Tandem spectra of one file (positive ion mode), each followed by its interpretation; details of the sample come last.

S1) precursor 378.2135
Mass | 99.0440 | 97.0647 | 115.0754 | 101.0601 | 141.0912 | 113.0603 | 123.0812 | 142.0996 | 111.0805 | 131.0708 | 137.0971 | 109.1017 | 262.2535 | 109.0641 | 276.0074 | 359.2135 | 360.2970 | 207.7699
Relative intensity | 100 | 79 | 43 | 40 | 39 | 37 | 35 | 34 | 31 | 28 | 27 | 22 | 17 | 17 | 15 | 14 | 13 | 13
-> Candidate ion formulas, none certain: C17H32NO8+, score 0.57. Top candidate: [M+NH4]+ of C17H28O8. Under C17H32NO8+: fragments: 141.0912 C8H13O2+, 137.0971 C9H13O+, 131.0708 C6H11O3+, 123.0812 C8H11O+, 115.0754 C6H11O2+, 113.0603 C6H9O2+, 111.0805 C7H11O+, 109.1017 C8H13+, 109.0641 C7H9O+, 101.0601 C5H9O2+, 99.0440 C5H7O2+, 97.0647 C6H9O+. RT 374 s.

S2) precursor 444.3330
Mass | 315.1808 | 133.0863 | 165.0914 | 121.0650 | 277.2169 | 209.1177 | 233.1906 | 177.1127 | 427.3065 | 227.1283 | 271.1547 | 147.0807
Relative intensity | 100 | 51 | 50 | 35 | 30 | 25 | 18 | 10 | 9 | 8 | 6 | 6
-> [M+NH4]+ of C24H42O6, probably CC(C)(C)CC(C)(C)c1ccc(OCCOCCOCCOCCOCCO)cc1. Likely class: Benzene and substituted derivatives. Estimated probability 0.71. RT 378 s.
Peaks:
  427.3065 = C24H43O6+ (NH3 lost)
  315.1808 = C16H27O6+ (*c1ccc(OCCOCCOCCOCCOCCO)cc1)
  271.1547 = C14H23O5+ (C10H23NO lost)
  233.1906 = C16H25O+ (*CCOc1ccc(C(C)(C)CC(C)(C)C)cc1)
  227.1283 = C12H19O4+
  209.1177 = C12H17O3+
  165.0914 = C10H13O2+
  147.0807 = C10H11O+
  121.0650 = C8H9O+
Possible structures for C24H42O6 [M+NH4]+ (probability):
  CC(C)(C)CC(C)(C)c1ccc(OCCOCCOCCOCCOCCO)cc1 0.71
  CCCCCC(C)(C)c1ccc(OCCOCCOCCOCCOCCO)cc1 0.04
  none of these 0.25

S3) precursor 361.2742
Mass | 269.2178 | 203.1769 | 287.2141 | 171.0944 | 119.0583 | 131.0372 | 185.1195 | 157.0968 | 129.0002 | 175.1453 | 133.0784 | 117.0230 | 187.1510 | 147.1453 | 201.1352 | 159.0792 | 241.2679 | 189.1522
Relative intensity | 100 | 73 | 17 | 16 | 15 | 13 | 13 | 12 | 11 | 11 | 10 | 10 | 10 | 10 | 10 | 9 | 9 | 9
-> Ion formula probably C23H37O3+. Much of the strong signal is not assigned to this ion. RT 405 s.

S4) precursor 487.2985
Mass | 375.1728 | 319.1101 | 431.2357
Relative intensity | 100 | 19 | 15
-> [M+H]+ of C29H43O4P; best candidate, uncertain: CC(C)(C)c1cc2c(c(C(C)(C)C)c1)OP(=O)(O)Oc1c(cc(C(C)(C)C)cc1C(C)(C)C)C2. Likely class: Organic phosphoric acids and derivatives. Estimated probability 0.54. RT 361 s.
Peaks:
  431.2357 = C25H36O4P+ (C4H8 lost)
  375.1728 = C21H28O4P+ (C8H16 lost)
  319.1101 = C17H20O4P+ (C12H24 lost)
Possible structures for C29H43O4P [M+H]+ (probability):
  CC(C)(C)c1cc2c(c(C(C)(C)C)c1)OP(=O)(O)Oc1c(cc(C(C)(C)C)cc1C(C)(C)C)C2 0.54
  CC(C)(C)c1ccc2c(C(C)(C)C)c1Cc1c(C(C)(C)C)ccc(c1C(C)(C)C)OP(=O)(O)O2 0.04
  COP1(=O)Oc2c(cc(C(C)(C)C)cc2C(C)(C)C)-c2cc(C(C)(C)C)cc(C(C)(C)C)c2O1 0.04
  CC(C)(C)c1cc2c(c(C(C)(C)C)c1)Cc1c(cc(C(C)(C)C)cc1C(C)(C)C)OP(=O)(O)O2 0.04
  none of these 0.34

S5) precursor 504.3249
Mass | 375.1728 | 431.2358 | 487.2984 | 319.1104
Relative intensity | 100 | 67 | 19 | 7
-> Ion formula probably C29H47NO4P+. Estimated probability 0.59. RT 347 s.
Peaks:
  487.2984 = C29H44O4P+ (NH3 lost)
  431.2358 = C25H36O4P+ (C4H11N lost)
  375.1728 = C21H28O4P+ (C8H19N lost)
  319.1104 = C17H20O4P+ (C12H27N lost)
Possible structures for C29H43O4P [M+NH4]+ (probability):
  CC(C)(C)c1cc2c(c(C(C)(C)C)c1)OP(=O)(O)Oc1c(cc(C(C)(C)C)cc1C(C)(C)C)C2 0.47
  none of these 0.53

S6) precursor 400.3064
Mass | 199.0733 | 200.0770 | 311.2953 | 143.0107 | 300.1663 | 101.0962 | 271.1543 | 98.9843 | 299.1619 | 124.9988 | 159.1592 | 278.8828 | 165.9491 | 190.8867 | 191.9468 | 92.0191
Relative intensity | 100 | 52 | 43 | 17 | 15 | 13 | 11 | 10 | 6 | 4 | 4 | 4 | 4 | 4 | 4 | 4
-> Ion formula probably C22H42NO5+. A better scan would help confirm this. Much of the strong signal is not assigned to this ion. RT 385 s.

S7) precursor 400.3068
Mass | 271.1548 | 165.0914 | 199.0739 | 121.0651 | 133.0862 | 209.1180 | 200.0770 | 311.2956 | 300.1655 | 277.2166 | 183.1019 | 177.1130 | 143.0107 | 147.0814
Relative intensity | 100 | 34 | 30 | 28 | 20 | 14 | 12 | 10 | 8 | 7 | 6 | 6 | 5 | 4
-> [M+NH4]+ of C22H38O5, probably Triton X-45(n=4), CC(C)(C)CC(C)(C)c1ccc(OCCOCCOCCOCCO)cc1. Likely class: Benzene and substituted derivatives. Estimated probability 0.70. RT 375 s.
Peaks:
  311.2956 = C20H39O2+ (C2H3NO3 lost)
  271.1548 = C14H23O5+ (*c1ccc(OCCOCCOCCOCCO)cc1)
  209.1180 = C12H17O3+ (C10H25NO2 lost)
  183.1019 = C10H15O3+
  165.0914 = C10H13O2+
  147.0814 = C10H11O+
  121.0651 = C8H9O+
Possible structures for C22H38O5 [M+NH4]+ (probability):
  Triton X-45(n=4), CC(C)(C)CC(C)(C)c1ccc(OCCOCCOCCOCCO)cc1 0.70
  none of these 0.30

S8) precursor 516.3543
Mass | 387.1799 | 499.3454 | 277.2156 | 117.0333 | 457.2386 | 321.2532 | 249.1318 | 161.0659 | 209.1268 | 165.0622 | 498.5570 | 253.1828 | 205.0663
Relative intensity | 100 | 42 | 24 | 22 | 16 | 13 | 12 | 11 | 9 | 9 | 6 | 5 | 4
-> The ion is C27H50NO8+. A better scan would help confirm this. RT 386 s.

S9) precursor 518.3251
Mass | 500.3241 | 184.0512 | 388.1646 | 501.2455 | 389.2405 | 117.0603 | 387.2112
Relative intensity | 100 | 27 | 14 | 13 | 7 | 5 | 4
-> Ion formula probably C26H49NO7P+. A better scan would help confirm this. Much of the strong signal is not assigned to this ion. RT 383 s.

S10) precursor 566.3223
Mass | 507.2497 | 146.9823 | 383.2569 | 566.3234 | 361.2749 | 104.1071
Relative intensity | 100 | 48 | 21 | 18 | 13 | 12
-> Probably LPC 20:4, C28H50NO7P, as [M+Na]+. Estimated probability 0.86. RT 399 s.
Peaks:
  566.3234 = C28H50NNaO7P+ (precursor)
  507.2497 = C25H41NaO7P+ (C3H9N lost)
  361.2749 = C23H37O3+
  146.9823 = C2H5NaO4P+
  104.1071 = C5H14NO+

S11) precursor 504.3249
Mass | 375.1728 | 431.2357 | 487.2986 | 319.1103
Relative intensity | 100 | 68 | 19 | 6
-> Ion formula probably C29H47NO4P+. Estimated probability 0.59. RT 354 s.
Peaks:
  487.2986 = C29H44O4P+ (NH3 lost)
  431.2357 = C25H36O4P+ (C4H11N lost)
  375.1728 = C21H28O4P+ (C8H19N lost)
  319.1103 = C17H20O4P+ (C12H27N lost)
Possible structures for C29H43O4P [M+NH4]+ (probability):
  CC(C)(C)c1cc2c(c(C(C)(C)C)c1)OP(=O)(O)Oc1c(cc(C(C)(C)C)cc1C(C)(C)C)C2 0.47
  none of these 0.53

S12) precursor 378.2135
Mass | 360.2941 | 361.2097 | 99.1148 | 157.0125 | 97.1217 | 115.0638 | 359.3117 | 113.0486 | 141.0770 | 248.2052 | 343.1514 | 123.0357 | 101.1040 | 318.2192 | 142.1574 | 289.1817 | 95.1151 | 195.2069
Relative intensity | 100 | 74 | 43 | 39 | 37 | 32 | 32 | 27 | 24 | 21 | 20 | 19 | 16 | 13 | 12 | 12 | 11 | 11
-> Small ions: 141.0770 C5H9N4O+. RT 375 s.

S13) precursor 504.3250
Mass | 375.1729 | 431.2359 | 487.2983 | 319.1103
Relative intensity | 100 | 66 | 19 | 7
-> Ion formula probably C29H47NO4P+. Estimated probability 0.59. RT 365 s.
Peaks:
  487.2983 = C29H44O4P+ (NH3 lost)
  431.2359 = C25H36O4P+ (C4H11N lost)
  375.1729 = C21H28O4P+ (C8H19N lost)
  319.1103 = C17H20O4P+ (C12H27N lost)
Possible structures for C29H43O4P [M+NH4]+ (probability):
  CC(C)(C)c1cc2c(c(C(C)(C)C)c1)OP(=O)(O)Oc1c(cc(C(C)(C)C)cc1C(C)(C)C)C2 0.47
  none of these 0.53

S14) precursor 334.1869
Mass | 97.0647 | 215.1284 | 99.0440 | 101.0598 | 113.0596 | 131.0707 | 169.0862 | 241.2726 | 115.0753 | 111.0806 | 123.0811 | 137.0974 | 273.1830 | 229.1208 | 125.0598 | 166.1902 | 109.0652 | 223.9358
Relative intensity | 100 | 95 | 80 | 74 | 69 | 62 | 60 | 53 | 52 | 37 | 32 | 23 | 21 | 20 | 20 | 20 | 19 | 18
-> Ion C15H28NO7+, likely [M+NH4]+ of C15H24O7; structure open. A better scan would help confirm this. Estimated probability 0.75. RT 377 s.
Peaks:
  215.1284 = C11H19O4+ (C4H9NO3 lost)
  169.0862 = C9H13O3+ (C6H15NO4 lost)
  137.0974 = C9H13O+ (C6H15NO6 lost)
  131.0707 = C6H11O3+
  125.0598 = C7H9O2+
  123.0811 = C8H11O+
  115.0753 = C6H11O2+
  113.0596 = C6H9O2+
  111.0806 = C7H11O+
  109.0652 = C7H9O+
  101.0598 = C5H9O2+
  99.0440 = C5H7O2+
  97.0647 = C6H9O+

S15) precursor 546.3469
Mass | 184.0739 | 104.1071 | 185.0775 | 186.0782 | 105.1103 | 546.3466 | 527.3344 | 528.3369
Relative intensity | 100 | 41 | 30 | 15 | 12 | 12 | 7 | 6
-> Ion formula probably C28H51NO7P+. The selected precursor is its M+2 isotope peak. Estimated probability 0.51. RT 404 s.

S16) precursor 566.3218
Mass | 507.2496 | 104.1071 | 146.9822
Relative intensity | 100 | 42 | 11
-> Probably LPC 20:4, C28H50NO7P, as [M+Na]+. Estimated probability 0.89. RT 410 s.
Peaks:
  507.2496 = C25H41NaO7P+ (C3H9N lost)
  146.9822 = C2H5NaO4P+
  104.1071 = C5H14NO+

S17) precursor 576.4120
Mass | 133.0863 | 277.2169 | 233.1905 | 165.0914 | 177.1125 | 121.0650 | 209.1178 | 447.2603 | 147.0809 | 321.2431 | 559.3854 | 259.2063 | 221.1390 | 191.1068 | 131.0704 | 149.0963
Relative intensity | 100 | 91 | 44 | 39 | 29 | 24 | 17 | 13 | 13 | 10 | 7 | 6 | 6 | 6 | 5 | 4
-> [M+NH4]+ of C30H54O9; best candidate, uncertain: Anapoe-X-114, CC(C)(C)CC(C)(C)c1ccc(OCCOCCOCCOCCOCCOCCOCCOCCO)cc1. Likely class: Benzene and substituted derivatives. Estimated probability 0.61. RT 360 s.
Peaks:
  559.3854 = C30H55O9+ (NH3 lost)
  447.2603 = C22H39O9+ (C8H19N lost)
  277.2169 = C18H29O2+
  259.2063 = C18H27O+
  233.1905 = C16H25O+
  221.1390 = C10H21O5+
  209.1178 = C12H17O3+
  191.1068 = C12H15O2+
  177.1125 = C8H17O4+
  165.0914 = C10H13O2+
  149.0963 = C10H13O+
  147.0809 = C10H11O+
  133.0863 = C6H13O3+
  131.0704 = C6H11O3+
  121.0650 = C8H9O+
Possible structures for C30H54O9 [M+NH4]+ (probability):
  Anapoe-X-114, CC(C)(C)CC(C)(C)c1ccc(OCCOCCOCCOCCOCCOCCOCCOCCO)cc1 0.61
  none of these 0.39

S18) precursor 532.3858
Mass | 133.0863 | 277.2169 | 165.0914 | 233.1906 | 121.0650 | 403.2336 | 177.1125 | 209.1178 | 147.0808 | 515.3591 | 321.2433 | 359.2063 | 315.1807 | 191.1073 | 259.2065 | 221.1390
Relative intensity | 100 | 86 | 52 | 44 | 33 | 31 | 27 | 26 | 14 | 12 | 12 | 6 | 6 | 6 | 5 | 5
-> [M+NH4]+ of C28H50O8, probably CC(C)(C)CC(C)(C)c1ccc(OCCOCCOCCOCCOCCOCCOCCO)cc1. Likely class: Benzene and substituted derivatives. Estimated probability 0.74. RT 363 s.
Peaks:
  515.3591 = C28H51O8+ (NH3 lost)
  403.2336 = C20H35O8+ (*c1ccc(OCCOCCOCCOCCOCCOCCOCCO)cc1)
  359.2063 = C18H31O7+ (C10H23NO lost)
  315.1807 = C16H27O6+
  277.2169 = C18H29O2+ (*CCOCCOc1ccc(C(C)(C)CC(C)(C)C)cc1)
  259.2065 = C18H27O+
  233.1906 = C16H25O+ (*CCOc1ccc(C(C)(C)CC(C)(C)C)cc1)
  209.1178 = C12H17O3+
  191.1073 = C12H15O2+
  165.0914 = C10H13O2+
  147.0808 = C10H11O+
  121.0650 = C8H9O+
Possible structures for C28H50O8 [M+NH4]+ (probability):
  CC(C)(C)CC(C)(C)c1ccc(OCCOCCOCCOCCOCCOCCOCCO)cc1 0.74
  none of these 0.26

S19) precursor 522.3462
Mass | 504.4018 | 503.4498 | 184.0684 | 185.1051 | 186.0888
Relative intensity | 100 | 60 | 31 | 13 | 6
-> Ion formula probably C26H51NO7P+. The selected precursor is its M+2 isotope peak. RT 410 s.

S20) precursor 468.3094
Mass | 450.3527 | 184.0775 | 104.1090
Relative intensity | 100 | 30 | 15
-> The ion is C22H47NO7P+. Much of the strong signal is not assigned to this ion. RT 373 s.

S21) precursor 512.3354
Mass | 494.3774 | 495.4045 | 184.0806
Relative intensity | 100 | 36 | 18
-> The ion is C24H51NO8P+. A better scan would help confirm this. Much of the strong signal is not assigned to this ion. RT 403 s.

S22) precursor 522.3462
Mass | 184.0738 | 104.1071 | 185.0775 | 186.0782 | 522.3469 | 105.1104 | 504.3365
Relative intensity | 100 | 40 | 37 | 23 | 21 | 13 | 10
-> Tentatively the lipid LPC 18:2 (C26H50NO7P, [M+H]+). The selected precursor is its M+2 isotope peak. Estimated probability 0.52. RT 409 s.

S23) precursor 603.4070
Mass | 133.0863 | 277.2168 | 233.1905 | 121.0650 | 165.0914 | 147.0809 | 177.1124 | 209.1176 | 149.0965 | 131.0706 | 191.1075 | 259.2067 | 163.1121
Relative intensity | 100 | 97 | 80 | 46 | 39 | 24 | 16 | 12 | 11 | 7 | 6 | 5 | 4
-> Candidate ion formulas, none certain: C39H55O5+, score 0.26. Small ions: 149.0965 C10H13O+, 133.0863 C6H13O3+, 131.0706 C6H11O3+, 121.0650 C8H9O+. RT 346 s.

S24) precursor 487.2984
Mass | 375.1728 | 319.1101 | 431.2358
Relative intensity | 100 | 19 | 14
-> [M+H]+ of C29H43O4P; best candidate, uncertain: CC(C)(C)c1cc2c(c(C(C)(C)C)c1)OP(=O)(O)Oc1c(cc(C(C)(C)C)cc1C(C)(C)C)C2. Likely class: Organic phosphoric acids and derivatives. Estimated probability 0.54. RT 352 s.
Peaks:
  431.2358 = C25H36O4P+ (C4H8 lost)
  375.1728 = C21H28O4P+ (C8H16 lost)
  319.1101 = C17H20O4P+ (C12H24 lost)
Possible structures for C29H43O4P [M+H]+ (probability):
  CC(C)(C)c1cc2c(c(C(C)(C)C)c1)OP(=O)(O)Oc1c(cc(C(C)(C)C)cc1C(C)(C)C)C2 0.54
  CC(C)(C)c1ccc2c(C(C)(C)C)c1Cc1c(C(C)(C)C)ccc(c1C(C)(C)C)OP(=O)(O)O2 0.04
  COP1(=O)Oc2c(cc(C(C)(C)C)cc2C(C)(C)C)-c2cc(C(C)(C)C)cc(C(C)(C)C)c2O1 0.04
  CC(C)(C)c1cc2c(c(C(C)(C)C)c1)Cc1c(cc(C(C)(C)C)cc1C(C)(C)C)OP(=O)(O)O2 0.04
  none of these 0.34

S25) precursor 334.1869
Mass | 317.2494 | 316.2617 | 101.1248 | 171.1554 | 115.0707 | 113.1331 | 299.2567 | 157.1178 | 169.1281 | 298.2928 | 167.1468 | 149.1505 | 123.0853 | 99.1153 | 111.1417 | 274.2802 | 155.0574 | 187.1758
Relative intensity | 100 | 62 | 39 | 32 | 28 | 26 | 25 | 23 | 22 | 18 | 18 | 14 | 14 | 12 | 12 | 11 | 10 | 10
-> The ion is C15H28NO7+. A better scan would help confirm this. Much of the strong signal is not assigned to this ion. RT 378 s.

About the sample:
Organism: Homo sapiens
Acquired on: LTQ Velos ETD
Method: LC-MS/MS lipidomics positive mode
Material: blood plasma
Clinical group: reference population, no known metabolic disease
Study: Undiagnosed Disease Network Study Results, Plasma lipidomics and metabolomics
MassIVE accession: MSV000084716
